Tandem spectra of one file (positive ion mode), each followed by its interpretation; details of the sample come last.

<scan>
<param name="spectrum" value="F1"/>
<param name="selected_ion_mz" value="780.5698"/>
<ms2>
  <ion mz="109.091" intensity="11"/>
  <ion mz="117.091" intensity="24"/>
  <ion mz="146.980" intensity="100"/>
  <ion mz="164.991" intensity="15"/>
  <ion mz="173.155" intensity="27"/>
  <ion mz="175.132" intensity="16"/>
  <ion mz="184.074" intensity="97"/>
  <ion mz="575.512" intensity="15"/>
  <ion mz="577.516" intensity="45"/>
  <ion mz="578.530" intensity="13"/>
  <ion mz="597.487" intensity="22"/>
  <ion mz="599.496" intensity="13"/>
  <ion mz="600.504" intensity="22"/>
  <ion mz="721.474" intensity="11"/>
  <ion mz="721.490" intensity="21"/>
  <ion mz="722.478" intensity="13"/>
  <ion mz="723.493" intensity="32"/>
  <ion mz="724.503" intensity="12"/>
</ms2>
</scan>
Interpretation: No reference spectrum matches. No formula scored well. Mass differences fit C4H8 to 724.503, C6H12O6 to 600.504. Small ions: 117.091 C6H13O2+. It comes off at 7.2 min.

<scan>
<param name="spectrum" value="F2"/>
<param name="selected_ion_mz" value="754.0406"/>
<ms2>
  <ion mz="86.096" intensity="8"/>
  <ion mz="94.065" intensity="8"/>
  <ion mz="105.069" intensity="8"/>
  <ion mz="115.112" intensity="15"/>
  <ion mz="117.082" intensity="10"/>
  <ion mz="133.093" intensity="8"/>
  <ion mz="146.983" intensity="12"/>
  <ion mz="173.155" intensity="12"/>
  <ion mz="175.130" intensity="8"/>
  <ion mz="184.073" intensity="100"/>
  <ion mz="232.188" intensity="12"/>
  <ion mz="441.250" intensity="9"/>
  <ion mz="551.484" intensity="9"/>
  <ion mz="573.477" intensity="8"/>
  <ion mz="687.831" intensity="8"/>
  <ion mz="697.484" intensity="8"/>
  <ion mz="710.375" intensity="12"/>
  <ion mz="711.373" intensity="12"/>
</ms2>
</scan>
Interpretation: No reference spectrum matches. No formula scored well. Small ions: 115.112 C7H15O+, 105.069 C8H9+, 94.065 C6H8N+, 86.096 C5H12N+. It comes off at 6.9 min.

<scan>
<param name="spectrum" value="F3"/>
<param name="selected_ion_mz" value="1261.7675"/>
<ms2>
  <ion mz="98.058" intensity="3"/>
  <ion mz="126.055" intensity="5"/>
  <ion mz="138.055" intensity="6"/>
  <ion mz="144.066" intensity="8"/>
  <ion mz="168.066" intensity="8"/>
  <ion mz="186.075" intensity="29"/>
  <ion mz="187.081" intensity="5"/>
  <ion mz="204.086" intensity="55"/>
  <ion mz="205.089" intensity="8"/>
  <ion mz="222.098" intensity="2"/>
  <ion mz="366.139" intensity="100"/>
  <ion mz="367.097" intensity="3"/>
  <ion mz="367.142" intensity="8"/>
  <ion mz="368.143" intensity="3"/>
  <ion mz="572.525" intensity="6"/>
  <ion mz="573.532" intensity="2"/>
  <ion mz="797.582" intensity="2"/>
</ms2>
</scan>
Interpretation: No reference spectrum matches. No formula scored well. Small ions: 168.066 C8H10NO3+, 144.066 C6H10NO3+, 138.055 C7H8NO2+. It comes off at 5.8 min.

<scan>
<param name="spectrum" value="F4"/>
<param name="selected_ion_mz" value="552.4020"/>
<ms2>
  <ion mz="104.077" intensity="2"/>
  <ion mz="104.105" intensity="19"/>
  <ion mz="105.108" intensity="2"/>
  <ion mz="121.089" intensity="2"/>
  <ion mz="125.000" intensity="12" assignment="C2H6O4P+"/>
  <ion mz="130.122" intensity="3"/>
  <ion mz="139.036" intensity="2"/>
  <ion mz="166.061" intensity="3"/>
  <ion mz="184.073" intensity="100" assignment="C5H15NO4P+"/>
  <ion mz="185.075" intensity="10"/>
  <ion mz="258.107" intensity="3"/>
  <ion mz="314.149" intensity="2"/>
  <ion mz="342.274" intensity="2"/>
  <ion mz="367.312" intensity="2"/>
  <ion mz="532.371" intensity="2"/>
  <ion mz="533.386" intensity="4"/>
  <ion mz="550.387" intensity="9"/>
  <ion mz="552.399" intensity="7" assignment="C28H59NO7P+ precursor"/>
</ms2>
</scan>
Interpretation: C28H59NO7P+; most likely C28H58NO7P as [M+H]+. No structure assigned. Likely class: Glycerophospholipids. It comes off at 4.5 min.

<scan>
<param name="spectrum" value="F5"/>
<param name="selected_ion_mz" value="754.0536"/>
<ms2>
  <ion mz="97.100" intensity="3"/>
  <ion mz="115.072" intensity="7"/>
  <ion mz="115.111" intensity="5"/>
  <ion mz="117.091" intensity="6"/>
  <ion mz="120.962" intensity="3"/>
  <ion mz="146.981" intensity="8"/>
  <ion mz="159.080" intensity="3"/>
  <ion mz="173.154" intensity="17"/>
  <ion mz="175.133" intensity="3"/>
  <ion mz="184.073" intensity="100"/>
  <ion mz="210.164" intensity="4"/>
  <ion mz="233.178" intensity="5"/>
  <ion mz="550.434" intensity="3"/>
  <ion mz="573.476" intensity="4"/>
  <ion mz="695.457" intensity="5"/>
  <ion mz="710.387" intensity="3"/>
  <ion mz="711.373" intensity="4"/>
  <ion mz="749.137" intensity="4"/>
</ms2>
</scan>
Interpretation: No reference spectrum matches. No formula scored well. Small ions: 173.154 C10H21O2+, 117.091 C6H13O2+. It comes off at 6.8 min.

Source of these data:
Organism: Mus musculus
Acquired on: impact
Study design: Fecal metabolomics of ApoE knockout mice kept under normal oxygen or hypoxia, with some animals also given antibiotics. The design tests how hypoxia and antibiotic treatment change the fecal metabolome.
Genotype: ApoE knockout
Material: feces
Dataset: ApoE-Knockout Mice Hypoxia Antibiotics
Tags: Fecal, Mouse, Hypoxia
